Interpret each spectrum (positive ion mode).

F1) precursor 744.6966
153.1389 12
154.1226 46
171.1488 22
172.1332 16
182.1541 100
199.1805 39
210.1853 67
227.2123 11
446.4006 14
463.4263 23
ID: Candidate ion formulas, none certain: C47H90N3O3+, score 0.43. By mass alone: 153.1389 C9H17N2+. RT = 13.1 min

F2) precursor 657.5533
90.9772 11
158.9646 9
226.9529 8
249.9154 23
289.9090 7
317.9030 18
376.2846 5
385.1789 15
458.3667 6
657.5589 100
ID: Likely inorganic or metal-containing ion. (p = 0.80). RT = 13.1 min

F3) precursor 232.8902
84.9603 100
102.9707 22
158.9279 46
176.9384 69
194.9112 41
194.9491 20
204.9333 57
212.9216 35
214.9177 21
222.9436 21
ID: Likely inorganic or metal-containing ion. (p = 0.80). RT = 13.2 min

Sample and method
Source given for the study: environmental samples
Mass spectrometer: Q Exactive
Preparation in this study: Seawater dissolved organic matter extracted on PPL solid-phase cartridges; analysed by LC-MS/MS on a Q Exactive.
Setting: coastal survey (MBHUI)
Extract: PPL solid phase extraction
Material: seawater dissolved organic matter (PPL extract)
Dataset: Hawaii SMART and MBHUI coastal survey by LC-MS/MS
Keywords: DOM, Hawaii, Non-targeted LC-MS/MS
